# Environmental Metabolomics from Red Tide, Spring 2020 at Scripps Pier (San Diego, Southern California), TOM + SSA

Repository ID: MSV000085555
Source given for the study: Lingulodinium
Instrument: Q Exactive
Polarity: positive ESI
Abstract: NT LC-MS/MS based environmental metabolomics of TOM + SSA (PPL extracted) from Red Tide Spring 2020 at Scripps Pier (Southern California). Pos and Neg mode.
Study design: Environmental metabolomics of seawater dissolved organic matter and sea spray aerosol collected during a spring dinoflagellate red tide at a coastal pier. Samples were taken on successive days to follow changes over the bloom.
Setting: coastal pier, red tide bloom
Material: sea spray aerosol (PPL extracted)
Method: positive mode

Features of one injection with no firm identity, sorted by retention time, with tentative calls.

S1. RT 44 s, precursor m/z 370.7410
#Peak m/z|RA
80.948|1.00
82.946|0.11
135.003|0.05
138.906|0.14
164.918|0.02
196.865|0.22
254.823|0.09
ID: Reads as inorganic or metal-containing ion.

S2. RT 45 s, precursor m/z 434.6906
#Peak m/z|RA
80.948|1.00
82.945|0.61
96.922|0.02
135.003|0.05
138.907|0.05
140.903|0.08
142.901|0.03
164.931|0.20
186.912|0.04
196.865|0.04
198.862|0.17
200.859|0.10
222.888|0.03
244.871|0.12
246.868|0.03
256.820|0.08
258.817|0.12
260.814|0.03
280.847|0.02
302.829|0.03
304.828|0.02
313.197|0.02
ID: Reads as inorganic or metal-containing ion.

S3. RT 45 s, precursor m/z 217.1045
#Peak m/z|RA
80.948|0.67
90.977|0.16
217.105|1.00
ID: Reads as inorganic or metal-containing ion. A better scan would help confirm this.

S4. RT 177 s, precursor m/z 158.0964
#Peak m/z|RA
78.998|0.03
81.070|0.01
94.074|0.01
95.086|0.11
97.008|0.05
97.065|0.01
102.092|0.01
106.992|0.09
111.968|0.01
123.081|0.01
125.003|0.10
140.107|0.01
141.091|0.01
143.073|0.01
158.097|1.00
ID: Ion formula probably C11H12N+.

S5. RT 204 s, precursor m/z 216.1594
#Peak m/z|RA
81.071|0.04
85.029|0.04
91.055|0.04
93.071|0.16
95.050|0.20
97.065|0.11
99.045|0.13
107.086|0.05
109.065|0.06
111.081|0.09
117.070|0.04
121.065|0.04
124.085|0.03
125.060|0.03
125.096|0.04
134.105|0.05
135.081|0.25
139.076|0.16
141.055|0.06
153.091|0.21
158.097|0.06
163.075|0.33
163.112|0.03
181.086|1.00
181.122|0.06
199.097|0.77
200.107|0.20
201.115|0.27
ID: Ion formula probably C11H22NO3+.

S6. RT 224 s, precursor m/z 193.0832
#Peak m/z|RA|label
81.070|0.05|C6H9+ (loss of C3H5NaO3)
88.022|0.09|
91.055|0.08|C7H7+ (loss of C2H7NaO3)
93.070|0.08|C7H9+ (loss of C2H5NaO3)
95.050|0.06|C6H7O+ (loss of C3H7NaO2)
105.070|0.12|C8H9+ (loss of CH5NaO3)
107.086|0.06|C8H11+ (loss of CH3NaO3)
109.065|0.05|C7H9O+ (loss of C2H5NaO2)
119.086|0.12|C9H11+ (loss of H3NaO3)
121.102|0.04|
122.010|0.08|
123.081|0.06|C8H11O+ (loss of CH3NaO2)
133.065|0.04|C9H9O+ (loss of H5NaO2)
133.102|0.17|
135.081|0.14|C9H11O+ (loss of H3NaO2)
137.060|0.05|C8H9O2+ (loss of CH5NaO)
137.097|0.04|
147.044|0.04|
147.081|0.14|
147.117|0.10|
149.096|0.04|
151.076|0.14|C9H11O2+ (loss of H3NaO)
151.111|0.07|
165.091|0.09|
175.039|0.07|
175.075|0.08|
175.112|0.13|
193.084|1.00|C9H14NaO3+ precursor
ID: The ion is C9H14NaO3+. Possibly formed in the source.

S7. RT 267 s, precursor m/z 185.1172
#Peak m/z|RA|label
79.055|0.13|C6H7+ (loss of C4H10O3)
81.071|0.14|C6H9+ (loss of C4H8O3)
84.960|0.69|
91.055|0.05|C7H7+ (loss of C3H10O3)
93.070|0.26|C7H9+ (loss of C3H8O3)
95.050|0.06|C6H7O+ (loss of C4H10O2)
95.086|0.13|C7H11+ (loss of C3H6O3)
97.065|0.13|C6H9O+ (loss of C4H8O2)
102.971|0.15|
105.070|0.09|C8H9+ (loss of C2H8O3)
107.086|1.00|C8H11+ (loss of C2H6O3)
109.065|0.22|C7H9O+ (loss of C3H8O2)
111.044|0.07|C6H7O2+ (loss of C4H10O)
111.081|0.08|C7H11O+ (loss of C3H6O2)
120.981|0.08|
121.101|0.83|C9H13+ (loss of CH2O2 + H2O)
123.081|0.07|C8H11O+ (loss of C2H6O2)
125.060|0.08|C7H9O2+ (loss of C3H8O)
125.096|0.17|C8H13O+ (loss of C2H4O2)
125.986|0.05|
131.086|0.09|C10H11+ (loss of 3 H2O)
139.076|0.08|C8H11O2+ (loss of C2H6O)
139.112|0.51|C9H15O+ (loss of CH2O2)
143.997|0.14|
149.096|0.51|C10H13O+ (loss of 2 H2O)
162.007|0.13|
167.107|0.53|C10H15O2+ (loss of H2O)
185.116|0.13|C10H17O3+ precursor
ID: Likely formula C10H16O3 ([M+H]+, ion C10H17O3+).
Possible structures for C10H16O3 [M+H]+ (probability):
- CC(=O)CCCCC1CCC(=O)O1 (in silico) (0.08)
- 3-isopropenyl-6-oxoheptanoic acid, C=C(C)C(CCC(C)=O)CC(=O)O (0.08)
- not listed (0.84)

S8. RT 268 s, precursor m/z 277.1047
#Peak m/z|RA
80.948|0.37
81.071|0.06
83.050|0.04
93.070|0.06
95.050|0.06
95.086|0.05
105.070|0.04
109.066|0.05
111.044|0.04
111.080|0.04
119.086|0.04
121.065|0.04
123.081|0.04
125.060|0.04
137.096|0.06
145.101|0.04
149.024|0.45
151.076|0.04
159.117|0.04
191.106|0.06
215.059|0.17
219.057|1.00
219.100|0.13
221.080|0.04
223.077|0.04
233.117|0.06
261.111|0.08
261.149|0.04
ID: Ion formula probably C13H18NaO5+. Much of the strong signal is not assigned to this ion.
